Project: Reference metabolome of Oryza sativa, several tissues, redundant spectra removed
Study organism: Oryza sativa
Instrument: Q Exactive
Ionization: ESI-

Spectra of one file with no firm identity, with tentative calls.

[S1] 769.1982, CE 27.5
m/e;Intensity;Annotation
165.056;0.13;C9H9O3-
175.040;0.12;C10H7O3-
191.072;0.18;C11H11O3-
193.051;0.20;C10H9O4-
235.062;0.16;C12H11O5-
293.046;0.79;C17H9O5-
311.055;0.12;C17H11O6-
323.056;0.09;C18H11O6-
413.088;0.15;C21H17O9-
769.198;1.00;C37H37O18- (precursor)
[M-H]- of C37H38O18; probably 2''-O-(6-feruloylglucosyl)isovitexin, COc1cc(C=CC(=O)OCC2OC(OC3C(c4c(O)cc5oc(-c6ccc(O)cc6)cc(=O)c5c4O)OC(CO)C(O)C3O)C(O)C(O)C2O)ccc1O or a near isomer.
Ranked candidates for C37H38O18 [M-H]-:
- 2''-O-(6-feruloylglucosyl)isovitexin, COc1cc(C=CC(=O)OCC2OC(OC3C(c4c(O)cc5oc(-c6ccc(O)cc6)cc(=O)c5c4O)OC(CO)C(O)C3O)C(O)C(O)C2O)ccc1O 29%
- none of these 71%

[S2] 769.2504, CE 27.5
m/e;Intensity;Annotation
134.037;1.00;C8H6O2-•
149.061;0.21;C9H9O2-
175.040;0.36;C10H7O3-
193.051;1.00;C10H9O4-
217.051;0.10;C12H9O4-
229.051;0.16;C13H9O4-
293.082;0.22;C18H13O4-
309.078;0.50;C18H13O5-
383.114;0.90;C21H19O7-
769.253;0.75;C42H41O14- (precursor)
Ion formula probably C42H41O14-.

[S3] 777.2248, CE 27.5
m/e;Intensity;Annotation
59.014;0.02;
132.021;0.04;
134.037;0.10;
149.060;0.03;
160.016;0.58;
175.040;1.00;C10H7O3-
193.050;0.19;C10H9O4-
601.179;0.06;C26H33O16-
717.208;0.04;
777.224;0.42;C36H41O19- (precursor)
[M-H]- of C36H42O19; a weak lead is Smilaside a, COc1cc(C=CC(=O)OCC2OC(CO)(OC3OC(COC(C)=O)C(OC(C)=O)C(O)C3O)C(OC(=O)C=Cc3ccc(O)c(OC)c3)C2O)ccc1O or something close to it. Likely class: Carboxylic acids and derivatives.
Ranked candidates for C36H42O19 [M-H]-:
- COc1cc(C=CC(=O)OCC2OC(CO)(OC3OC(COC(C)=O)C(O)C(O)C3OC(C)=O)C(OC(=O)C=Cc3ccc(O)c(OC)c3)C2O)ccc1O 7%
- Smilaside a, COc1cc(C=CC(=O)OCC2OC(CO)(OC3OC(COC(C)=O)C(OC(C)=O)C(O)C3O)C(OC(=O)C=Cc3ccc(O)c(OC)c3)C2O)ccc1O 6%
- none of these 87%

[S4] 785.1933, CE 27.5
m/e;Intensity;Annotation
193.051;0.13;C10H9O4-
235.061;0.10;C12H11O5-
285.041;0.10;C15H9O6-
298.049;0.19;C16H10O6-•
309.040;0.54;C17H9O6-
327.051;0.20;C17H11O7-
339.051;0.12;C18H11O7-
357.062;0.14;C18H13O8-
429.079;0.10;
785.192;1.00;C37H37O19- (precursor)
[M-H]- of C37H38O19; a weak lead is COc1cc(C=CC(=O)OCC2OC(OC3C(c4c(O)cc5oc(-c6ccc(O)c(O)c6)cc(=O)c5c4O)OC(CO)C(O)C3O)C(O)C(O)C2O)ccc1O or something close to it. Likely class: Flavonoids.
Ranked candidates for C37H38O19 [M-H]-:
- COc1cc(C=CC(=O)OCC2OC(OC3C(c4c(O)cc5oc(-c6ccc(O)c(O)c6)cc(=O)c5c4O)OC(CO)C(O)C3O)C(O)C(O)C2O)ccc1O 55%
- none of these 45%

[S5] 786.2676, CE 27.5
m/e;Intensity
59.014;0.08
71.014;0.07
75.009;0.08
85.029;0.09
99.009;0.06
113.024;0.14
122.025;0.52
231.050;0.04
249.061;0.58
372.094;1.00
Low-mass fragments fit 113.024 C5H5O3-, 99.009 C4H3O3-, 85.029 C4H5O2-, 75.009 C2H3O3-, 71.014 C3H3O2-, 59.014 C2H3O2-.

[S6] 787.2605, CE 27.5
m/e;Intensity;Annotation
134.037;0.35;C8H6O2-•
135.045;0.16;C8H7O2-
160.016;0.18;
161.024;0.12;C9H5O3-
166.027;0.07;C8H6O4-•
175.040;0.18;C10H7O3-
178.027;0.09;C9H6O4-•
179.035;0.17;C9H7O4-
193.051;0.35;C10H9O4-
787.261;1.00;C42H43O15- (precursor)
Ion C42H43O15-, likely [M-H]- of C42H44O15; structure open.

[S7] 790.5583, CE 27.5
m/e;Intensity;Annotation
97.066;0.08;C6H9O-
224.069;0.03;
225.222;0.08;C15H29O-
251.202;0.08;C16H27O2-
269.212;1.00;C16H29O3-
281.248;0.64;C18H33O2-
297.244;0.31;C18H33O3-
298.247;0.21;
506.325;0.56;C25H49NO7P-
790.557;0.12;C42H81NO10P- (precursor)
Probably PC 33:1, C41H80NO8P, as [M+HCOO]-.

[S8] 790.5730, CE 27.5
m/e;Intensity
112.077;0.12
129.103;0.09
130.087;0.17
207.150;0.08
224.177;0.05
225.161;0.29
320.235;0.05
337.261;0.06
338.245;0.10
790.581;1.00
Low-mass fragments fit 130.087 C6H12NO2-, 129.103 C6H13N2O-, 112.077 C6H10NO-.

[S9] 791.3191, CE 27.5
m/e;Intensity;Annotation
59.014;0.24;C2H3O2-
71.014;0.29;C3H3O2-
85.029;0.17;C4H5O2-
89.024;0.16;C3H5O3-
101.024;0.50;C4H5O3-
113.024;0.21;C5H5O3-
161.045;0.31;C6H9O5-
251.114;0.56;C10H19O7-
413.166;1.00;C16H29O12-
497.188;0.51;C20H33O14-
Ion formula probably C32H55O22-.

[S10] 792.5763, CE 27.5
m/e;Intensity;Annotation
175.090;0.04;
183.139;0.37;C11H19O2-
255.233;0.49;C16H31O2-
279.232;0.06;C18H31O2-
297.244;1.00;C18H33O3-
480.308;0.32;C23H47NO7P-
792.582;0.05;C42H83NO10P- (precursor)
Ion formula probably C42H83NO10P-. Likely class: Glycerophospholipids.

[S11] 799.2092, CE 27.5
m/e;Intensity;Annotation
134.037;0.10;C8H6O2-•
176.048;0.10;C10H8O3-•
191.071;0.22;C11H11O3-
193.051;0.19;C10H9O4-
235.061;0.18;C12H11O5-
308.033;0.30;
323.056;0.44;C18H11O6-
341.066;0.09;C18H13O7-
443.097;0.15;C22H19O10-
799.209;1.00;C38H39O19- (precursor)
[M-H]- of C38H40O19; probably isoscoparin 2''-[6-(E)-feruloylglucoside], COc1cc(C=CC(=O)OCC2OC(OC3C(c4c(O)cc5oc(-c6ccc(O)c(OC)c6)cc(=O)c5c4O)OC(CO)C(O)C3O)C(O)C(O)C2O)ccc1O or a near isomer. Likely class: Flavonoids.
Ranked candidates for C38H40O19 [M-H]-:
- isoscoparin 2''-[6-(E)-feruloylglucoside], COc1cc(C=CC(=O)OCC2OC(OC3C(c4c(O)cc5oc(-c6ccc(O)c(OC)c6)cc(=O)c5c4O)OC(CO)C(O)C3O)C(O)C(O)C2O)ccc1O 14%
- 2''-O-(4-sinapoylarabinosyl)isoscoparin, COc1cc(-c2cc(=O)c3c(O)c(C4OC(CO)C(O)C(O)C4OC4OCC(OC(=O)C=Cc5cc(OC)c(O)c(OC)c5)C(O)C4O)c(O)cc3o2)ccc1O 6%
- COc1cc(C=CC(=O)OCC2OC(OC3C(Oc4c(-c5ccc(O)c(O)c5)oc5cc(C)cc(O)c5c4=O)OC(CO)C(O)C3O)C(O)C(O)C2O)ccc1O 4%
- none of these 76%

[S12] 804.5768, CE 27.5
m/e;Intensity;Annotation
78.959;0.07;O3P-
152.996;0.01;
168.043;0.05;C4H11NO4P-
171.103;0.25;C9H15O3-
224.069;0.09;C7H15NO5P-
269.249;1.00;C17H33O2-
277.217;0.31;C18H29O2-
295.228;0.56;C18H31O3-
494.326;0.90;C24H49NO7P-
804.582;0.13;C43H83NO10P- (precursor)
Probably PC O-34:2;O, C42H82NO8P, as [M+HCOO]-.

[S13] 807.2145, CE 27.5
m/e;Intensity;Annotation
137.024;0.24;C7H5O3-
179.035;0.25;C9H7O4-
239.056;0.17;C11H11O6-
285.041;0.09;C15H9O6-
299.079;0.08;
313.036;0.82;C16H9O7-
314.043;0.19;C16H10O7-•
328.059;1.00;C17H12O7-•
329.067;0.14;C17H13O7-
507.131;0.13;C27H23O10-
Ion formula probably C40H39O18-.

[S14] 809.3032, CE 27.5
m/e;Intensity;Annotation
149.024;0.17;C8H5O3-
150.032;0.67;C8H6O3-•
151.040;0.09;C8H7O3-
165.056;1.00;C9H9O3-
179.071;0.08;C10H11O3-
181.051;0.14;C9H9O4-
195.066;0.19;C10H11O4-
761.279;0.09;C41H45O14- (CH4O2 lost)
791.294;0.08;C42H47O15- (H2O lost)
809.301;0.53;C42H49O16- (precursor)
[M-H]- of C42H50O16; a weak lead is COc1cc(C(O)C(CO)Oc2c(OC)cc(C3OCC4C(c5cc(OC)c(OC(CO)C(O)c6ccc(O)c(OC)c6)c(OC)c5)OCC34)cc2OC)ccc1O or something close to it.
Ranked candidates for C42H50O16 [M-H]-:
- COc1cc(C(O)C(CO)Oc2c(OC)cc(C3OCC4C(c5cc(OC)c(OC(CO)C(O)c6ccc(O)c(OC)c6)c(OC)c5)OCC34)cc2OC)ccc1O 17%
- COc1cc(C(O)C(CO)Oc2ccc(C(O)C(CO)Oc3c(OC)cc(C4OCC5C(c6cc(OC)c(O)c(OC)c6)OCC45)cc3OC)cc2OC)ccc1O 8%
- COc1cc(C(O)C(CO)Oc2c(OC)cc(C3OCC4C(c5cc(OC)c(OC(CO)C(O)c6cccc(O)c6OC)c(OC)c5)OCC34)cc2OC)ccc1O 3%
- none of these 72%

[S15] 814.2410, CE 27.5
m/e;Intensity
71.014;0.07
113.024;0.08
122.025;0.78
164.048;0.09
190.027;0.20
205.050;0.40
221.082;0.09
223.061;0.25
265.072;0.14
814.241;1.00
Low-mass fragments fit 113.024 C5H5O3-, 71.014 C3H3O2-.

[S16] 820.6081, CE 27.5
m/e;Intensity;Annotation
78.959;0.09;O3P-
155.108;0.03;
171.103;0.04;C9H15O3-
224.070;0.08;C7H15NO5P-
279.234;0.16;C18H31O2-
283.264;0.98;C18H35O2-
297.211;0.04;
297.244;0.92;C18H33O3-
508.341;1.00;C25H51NO7P-
820.618;0.17;C44H87NO10P- (precursor)
A weak lead: PC 35:0, C43H86NO8P, [M+HCOO]-.

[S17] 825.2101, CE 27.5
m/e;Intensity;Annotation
71.014;0.10;C3H3O2-
89.024;0.10;C3H5O3-
115.004;0.07;C4H3O4-
163.040;0.14;C9H7O3-
307.061;0.17;C18H11O5-
308.069;0.09;
352.059;0.27;C19H12O7-•
367.083;1.00;C20H15O7-
709.198;0.21;C32H37O18-
825.206;0.16;C36H41O22- (precursor)
Ion formula probably C36H41O22-.

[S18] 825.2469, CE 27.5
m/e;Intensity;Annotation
113.024;0.14;C5H5O3-
119.050;0.11;C8H7O-
145.029;0.57;C9H5O2-
160.017;0.13;
163.040;0.28;C9H7O3-
175.040;0.32;C10H7O3-
193.051;0.37;C10H9O4-
205.051;0.13;C11H9O4-
265.072;0.12;C13H13O6-
825.246;1.00;C37H45O21- (precursor)
Ion C37H45O21-, likely [M-H]- of C37H46O21; structure open.
Ranked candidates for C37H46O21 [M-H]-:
- COc1cc(C=CC(=O)OC2C(O)C(CO)OC2(CO)OCC2(OC3OC(COC(=O)C=Cc4ccc(O)cc4)C(O)C(O)C3O)OC(CO)C(O)C2O)ccc1O 22%
- COc1cc(C=CC(=O)OCC2OC(OC3(CO)OC(CO)C(O)C3O)C(O)C(O)C2OC2OC(COC(=O)C=Cc3ccc(O)cc3)C(O)C(O)C2O)ccc1O (in silico) 6%
- none of these 72%

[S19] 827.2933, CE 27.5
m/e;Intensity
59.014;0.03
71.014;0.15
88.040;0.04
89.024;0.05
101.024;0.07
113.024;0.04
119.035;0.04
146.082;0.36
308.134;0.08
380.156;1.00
Low-mass fragments fit 146.082 C6H12NO3-, 101.024 C4H5O3-, 89.024 C3H5O3-, 71.014 C3H3O2-.

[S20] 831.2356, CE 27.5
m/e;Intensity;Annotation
119.050;0.04;C8H7O-
132.021;0.04;
145.030;0.26;C9H5O2-
160.017;0.72;
161.025;0.03;
163.040;0.20;C9H7O3-
175.040;1.00;C10H7O3-
771.213;0.03;
789.221;0.08;
831.235;0.93;C39H43O20- (precursor)
Ion C39H43O20-, likely [M-H]- of C39H44O20; structure open.

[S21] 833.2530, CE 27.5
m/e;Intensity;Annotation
150.032;0.18;C8H6O3-•
165.056;0.28;C9H9O3-
299.021;0.07;
313.036;0.17;C16H9O7-
314.044;0.41;C16H10O7-•
315.052;0.06;C16H11O7-
328.060;0.11;C17H12O7-•
329.067;1.00;C17H13O7-
637.179;0.55;C29H33O16-
833.253;0.59;C39H45O20- (precursor)
Ion C39H45O20-, likely [M-H]- of C39H46O20; structure open.

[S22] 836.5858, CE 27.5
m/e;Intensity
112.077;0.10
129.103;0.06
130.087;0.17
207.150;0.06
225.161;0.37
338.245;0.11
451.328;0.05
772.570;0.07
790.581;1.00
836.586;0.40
Mass differences fit CH2O2 to 790.581. Low-mass fragments fit 129.103 C6H13N2O-.

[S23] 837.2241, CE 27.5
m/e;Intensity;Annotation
167.035;0.11;C8H7O4-
209.046;0.19;C10H9O5-
269.066;0.07;
285.040;0.09;C15H9O6-
313.035;0.84;C16H9O7-
327.051;0.07;C17H11O7-
328.019;0.04;
328.059;1.00;C17H12O7-•
477.119;0.04;C26H21O9-
507.129;0.15;C27H23O10-
Ion formula probably C41H41O19-.

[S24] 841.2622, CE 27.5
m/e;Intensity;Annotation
59.014;0.07;C2H3O2-
71.014;0.12;C3H3O2-
89.024;0.13;C3H5O3-
113.024;0.16;C5H5O3-
134.037;0.14;C8H6O2-•
160.017;0.07;
175.040;0.43;C10H7O3-
193.051;0.46;C10H9O4-
265.072;0.08;C13H13O6-
679.209;1.00;C28H39O19-
Ion C34H49O24-, likely [M-H]- of C34H50O24; structure open.

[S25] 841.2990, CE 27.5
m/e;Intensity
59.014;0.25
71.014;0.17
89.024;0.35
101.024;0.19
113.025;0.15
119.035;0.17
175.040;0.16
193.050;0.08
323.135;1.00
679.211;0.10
Low-mass fragments fit 113.025 C5H5O3-, 101.024 C4H5O3-, 89.024 C3H5O3-, 71.014 C3H3O2-, 59.014 C2H3O2-. Often a marker: 89.024 (lactate); isomers are possible.

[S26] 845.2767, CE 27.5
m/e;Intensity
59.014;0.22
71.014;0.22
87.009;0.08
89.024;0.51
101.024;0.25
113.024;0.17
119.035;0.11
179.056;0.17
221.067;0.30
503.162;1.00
Low-mass fragments fit 113.024 C5H5O3-, 101.024 C4H5O3-, 89.024 C3H5O3-, 87.009 C3H3O3-, 71.014 C3H3O2-, 59.014 C2H3O2-. Often a marker: 113.024 (hexuronic acid or hexose fragment), 89.024 (lactate); isomers are possible.

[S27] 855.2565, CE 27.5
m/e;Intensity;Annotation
71.014;0.07;C3H3O2-
113.024;0.11;C5H5O3-
134.037;0.21;C8H6O2-•
149.061;0.10;C9H9O2-
160.017;0.25;
175.040;0.62;C10H7O3-
191.071;0.07;C11H11O3-
193.051;0.47;C10H9O4-
235.061;0.14;C12H11O5-
855.257;1.00;C38H47O22- (precursor)
Ion C38H47O22-, likely [M-H]- of C38H48O22; structure open.
Ranked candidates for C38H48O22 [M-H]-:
- COc1cc(C=CC(=O)OCC2OC(OC3(COC4(CO)OC(CO)C(O)C4OC(=O)C=Cc4ccc(O)c(OC)c4)OC(CO)C(O)C3O)C(O)C(O)C2O)ccc1O 22%
- none of these 78%

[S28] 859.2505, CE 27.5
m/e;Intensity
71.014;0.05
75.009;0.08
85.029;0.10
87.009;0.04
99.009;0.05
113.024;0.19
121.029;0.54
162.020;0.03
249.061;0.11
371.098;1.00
Low-mass fragments fit 113.024 C5H5O3-, 99.009 C4H3O3-, 85.029 C4H5O2-, 75.009 C2H3O3-. Often a marker: 113.024 (hexuronic acid or hexose fragment); isomers are possible.

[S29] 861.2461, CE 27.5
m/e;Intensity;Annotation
132.022;0.07;
134.037;0.09;
149.061;0.02;
160.017;0.75;
161.024;0.05;C9H5O3-
175.040;1.00;C10H7O3-
193.051;0.13;C10H9O4-
801.225;0.04;C38H41O19- (C2H4O2 lost)
819.235;0.05;C38H43O20- (C2H2O lost)
861.246;0.76;C40H45O21- (precursor)
[M-H]- of C40H46O21; a weak lead is COc1cc(C=CC(=O)OCC2OC(COC(C)=O)(OC3OC(COC(C)=O)C(OC(C)=O)C(OC(C)=O)C3O)C(OC(=O)C=Cc3ccc(O)c(OC)c3)C2O)ccc1O or something close to it.

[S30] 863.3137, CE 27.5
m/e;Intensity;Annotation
134.037;0.14;C8H6O2-•
150.032;0.20;C8H6O3-•
160.017;0.19;
165.056;0.28;C9H9O3-
175.040;0.61;C10H7O3-
175.076;0.19;C11H11O2-
193.050;0.22;C10H9O4-
329.066;0.19;C17H13O7-
337.093;0.19;C16H17O8-
667.241;1.00;C35H39O13-
Ion formula probably C45H51O17-.

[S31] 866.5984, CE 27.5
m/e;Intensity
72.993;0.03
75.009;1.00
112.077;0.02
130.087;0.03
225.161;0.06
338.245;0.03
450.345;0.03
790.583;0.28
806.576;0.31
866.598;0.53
Mass differences fit C2H4O2 to 806.576. Low-mass fragments fit 75.009 C2H3O3-.

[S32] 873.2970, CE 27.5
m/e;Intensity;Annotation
309.077;0.53;C18H13O5-
312.100;0.40;C18H16O5-•
324.100;0.62;C19H16O5-•
327.124;0.45;C19H19O5-
338.081;0.32;C19H14O6-•
353.103;0.34;C20H17O6-
497.144;0.54;C26H25O10-
843.291;0.56;
855.287;0.76;C46H47O16- (H2O lost)
873.303;1.00;C46H49O17- (precursor)
Ion formula probably C46H49O17-.

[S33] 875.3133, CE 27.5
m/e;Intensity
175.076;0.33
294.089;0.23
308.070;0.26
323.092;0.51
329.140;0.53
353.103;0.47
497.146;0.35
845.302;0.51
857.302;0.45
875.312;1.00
Mass differences fit H2O to 857.302, CH2O to 845.302.

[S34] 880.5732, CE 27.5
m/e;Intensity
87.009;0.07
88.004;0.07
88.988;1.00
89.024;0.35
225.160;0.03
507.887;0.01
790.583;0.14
Low-mass fragments fit 89.024 C3H5O3-, 87.009 C3H3O3-. Often a marker: 89.024 (lactate); isomers are possible.
